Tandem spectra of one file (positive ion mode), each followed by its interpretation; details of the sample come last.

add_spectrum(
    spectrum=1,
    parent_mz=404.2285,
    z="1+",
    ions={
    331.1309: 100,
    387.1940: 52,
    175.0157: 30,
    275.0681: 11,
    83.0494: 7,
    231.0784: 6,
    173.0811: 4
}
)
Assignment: Ion formula C19H34NO8+; adduct and structure open. A better scan would help confirm this. Much of the strong signal is not assigned to this ion. Retention time: 9.6 min.

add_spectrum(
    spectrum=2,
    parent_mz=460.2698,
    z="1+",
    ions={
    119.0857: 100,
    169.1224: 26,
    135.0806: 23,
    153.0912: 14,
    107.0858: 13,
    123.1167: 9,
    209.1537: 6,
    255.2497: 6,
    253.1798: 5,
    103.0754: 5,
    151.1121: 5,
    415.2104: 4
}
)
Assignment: Best ion formula, uncertain: C26H38NO6+. A better scan would help confirm this. Confidence 0.77. Retention time: 9.8 min.

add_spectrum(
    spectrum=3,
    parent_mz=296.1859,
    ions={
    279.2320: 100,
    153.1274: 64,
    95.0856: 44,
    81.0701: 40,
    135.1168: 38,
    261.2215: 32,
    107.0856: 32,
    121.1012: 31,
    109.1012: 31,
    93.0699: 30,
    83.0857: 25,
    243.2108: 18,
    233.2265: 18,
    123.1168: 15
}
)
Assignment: Ion formula C16H26NO4+; adduct and structure open. Confidence 0.98. Retention time: 10.4 min.
Ranked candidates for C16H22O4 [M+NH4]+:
10-oxo-10-phenoxydecanoic acid, O=C(O)CCCCCCCCC(=O)Oc1ccccc1 0.27
bis(prop-1-ynyl) decanedioate, CC#COC(=O)CCCCCCCCC(=O)OC#CC 0.06
not listed 0.67

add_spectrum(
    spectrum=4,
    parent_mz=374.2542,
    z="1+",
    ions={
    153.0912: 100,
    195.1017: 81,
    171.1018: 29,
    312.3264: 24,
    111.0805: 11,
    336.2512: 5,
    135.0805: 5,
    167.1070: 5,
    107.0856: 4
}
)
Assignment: Main product ions: 195.1017 C11H15O3+, 171.1018 C9H15O3+, 167.1070 C10H15O2+, 153.0912 C9H13O2+, 135.0805 C9H11O+, 111.0805 C7H11O+. C19H36NO6+; most likely C19H32O6 as [M+NH4]+. No structure assigned. Confidence 0.88. Retention time: 9.9 min.

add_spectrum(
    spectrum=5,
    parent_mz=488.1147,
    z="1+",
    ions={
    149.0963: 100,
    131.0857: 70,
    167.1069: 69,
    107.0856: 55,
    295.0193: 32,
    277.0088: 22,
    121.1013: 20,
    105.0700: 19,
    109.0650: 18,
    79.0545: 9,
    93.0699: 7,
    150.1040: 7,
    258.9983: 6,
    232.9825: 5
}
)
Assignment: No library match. Tentative formulas, best first: C18H22N3O13+ (97% of fragment height); C27H19FNO7+ (94% of fragment height). Top candidate: [M+H]+ of C18H21N3O13. By mass alone: 167.1069 C10H15O2+, 149.0963 C10H13O+, 131.0857 C10H11+, 121.1013 C9H13+, 107.0856 C8H11+. Retention time: 9.8 min.

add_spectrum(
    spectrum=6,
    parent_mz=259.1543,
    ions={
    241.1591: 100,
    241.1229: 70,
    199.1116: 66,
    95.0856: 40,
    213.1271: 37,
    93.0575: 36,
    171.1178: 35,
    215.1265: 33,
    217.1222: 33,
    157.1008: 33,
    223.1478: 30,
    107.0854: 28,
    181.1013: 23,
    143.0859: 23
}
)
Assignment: Best ion formula, uncertain: C13H23O5+. The call may need more than this one scan. Retention time: 9.6 min.

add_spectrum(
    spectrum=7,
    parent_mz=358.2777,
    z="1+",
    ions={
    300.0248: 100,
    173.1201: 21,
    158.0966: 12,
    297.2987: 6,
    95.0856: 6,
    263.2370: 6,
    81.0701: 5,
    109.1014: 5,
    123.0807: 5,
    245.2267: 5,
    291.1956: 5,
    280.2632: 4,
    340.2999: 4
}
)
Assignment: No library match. No confident formula. By mass alone: 158.0966 C11H12N+, 123.0807 C8H11O+, 109.1014 C8H13+, 95.0856 C7H11+, 81.0701 C6H9+. Retention time: 9.9 min.

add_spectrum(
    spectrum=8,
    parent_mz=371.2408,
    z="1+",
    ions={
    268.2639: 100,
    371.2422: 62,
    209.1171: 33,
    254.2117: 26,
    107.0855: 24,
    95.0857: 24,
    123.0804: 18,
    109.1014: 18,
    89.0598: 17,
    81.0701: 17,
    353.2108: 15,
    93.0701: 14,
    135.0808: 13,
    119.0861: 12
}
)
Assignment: Best ion formula, uncertain: C18H36NaO6+. Another ion of the same compound would help confirm this. Confidence 0.63. Retention time: 10.3 min.

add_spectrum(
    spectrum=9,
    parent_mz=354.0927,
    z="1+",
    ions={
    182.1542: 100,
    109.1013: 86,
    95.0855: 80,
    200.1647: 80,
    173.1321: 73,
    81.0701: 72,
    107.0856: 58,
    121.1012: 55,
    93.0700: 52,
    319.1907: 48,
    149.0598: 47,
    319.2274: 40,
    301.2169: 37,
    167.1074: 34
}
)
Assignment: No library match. No confident formula. By mass alone: 121.1012 C9H13+, 109.1013 C8H13+, 107.0856 C8H11+, 95.0855 C7H11+, 81.0701 C6H9+. Retention time: 9.7 min.

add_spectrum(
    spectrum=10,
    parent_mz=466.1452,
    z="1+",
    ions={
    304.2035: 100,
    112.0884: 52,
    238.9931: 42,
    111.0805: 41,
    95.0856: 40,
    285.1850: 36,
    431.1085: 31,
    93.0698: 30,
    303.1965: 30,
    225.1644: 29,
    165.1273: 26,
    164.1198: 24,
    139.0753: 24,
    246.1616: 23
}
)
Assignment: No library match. Tentative formulas, best first: C23H29ClNO5S+ (100% of fragment height). Losses from the precursor: H2O + NH3 to 431.1085. By mass alone: 165.1273 C11H17O+, 111.0805 C7H11O+, 95.0856 C7H11+, 93.0698 C7H9+. Retention time: 10.2 min.

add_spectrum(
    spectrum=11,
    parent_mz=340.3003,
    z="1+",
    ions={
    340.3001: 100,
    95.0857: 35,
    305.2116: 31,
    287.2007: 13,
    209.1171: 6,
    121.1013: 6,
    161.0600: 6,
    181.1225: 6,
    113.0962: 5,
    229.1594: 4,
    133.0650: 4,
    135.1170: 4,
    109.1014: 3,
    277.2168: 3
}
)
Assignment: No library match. No confident formula. By mass alone: 135.1170 C10H15+, 121.1013 C9H13+, 113.0962 C7H13O+, 109.1014 C8H13+, 95.0857 C7H11+. Retention time: 9.9 min.

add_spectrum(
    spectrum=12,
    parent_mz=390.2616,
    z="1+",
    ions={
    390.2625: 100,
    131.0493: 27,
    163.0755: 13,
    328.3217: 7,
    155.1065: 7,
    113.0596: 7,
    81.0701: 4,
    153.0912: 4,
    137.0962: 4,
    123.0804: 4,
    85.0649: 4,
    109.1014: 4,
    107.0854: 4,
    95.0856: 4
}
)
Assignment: Best ion formula, uncertain: C21H37NNaO4+. Another ion of the same compound would help confirm this. Confidence 0.71. Retention time: 9.6 min.

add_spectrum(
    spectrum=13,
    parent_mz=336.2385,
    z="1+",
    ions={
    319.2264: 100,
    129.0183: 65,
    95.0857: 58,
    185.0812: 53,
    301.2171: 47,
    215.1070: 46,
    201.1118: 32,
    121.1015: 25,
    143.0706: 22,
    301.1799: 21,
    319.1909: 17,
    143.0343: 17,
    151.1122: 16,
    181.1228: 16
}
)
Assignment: Ion formula C16H34NO6+; adduct and structure open. A better scan would help confirm this. Confidence 0.97. Retention time: 9.8 min.

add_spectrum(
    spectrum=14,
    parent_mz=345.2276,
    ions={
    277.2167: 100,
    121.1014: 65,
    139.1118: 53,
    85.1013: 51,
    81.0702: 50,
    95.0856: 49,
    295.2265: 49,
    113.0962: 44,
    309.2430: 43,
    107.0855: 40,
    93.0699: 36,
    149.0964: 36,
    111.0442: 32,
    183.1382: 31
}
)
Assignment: Peaks explained: 139.1118 C9H15O+, 121.1014 C9H13+, 113.0962 C7H13O+, 95.0856 C7H11+, 85.1013 C6H13+, 81.0702 C6H9+. C18H33O6+; most likely C18H32O6 as [M+H]+. No structure assigned. Confidence 0.80. Retention time: 9.7 min.

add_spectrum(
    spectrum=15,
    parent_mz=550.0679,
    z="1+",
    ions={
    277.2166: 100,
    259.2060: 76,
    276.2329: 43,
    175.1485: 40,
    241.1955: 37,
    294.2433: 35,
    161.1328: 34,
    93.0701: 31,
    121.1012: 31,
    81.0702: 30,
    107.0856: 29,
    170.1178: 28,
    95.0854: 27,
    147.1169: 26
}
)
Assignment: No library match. No confident formula. By mass alone: 161.1328 C12H17+, 121.1012 C9H13+, 107.0856 C8H11+, 93.0701 C7H9+, 81.0702 C6H9+. Retention time: 10.0 min.

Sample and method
Source given for the study: environmental samples
Acquired on: Q Exactive
Run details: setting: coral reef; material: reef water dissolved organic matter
Dataset: Moorea2021 Diel PearlJam Recharge
Keywords: Coral reefs, DOM
Accession: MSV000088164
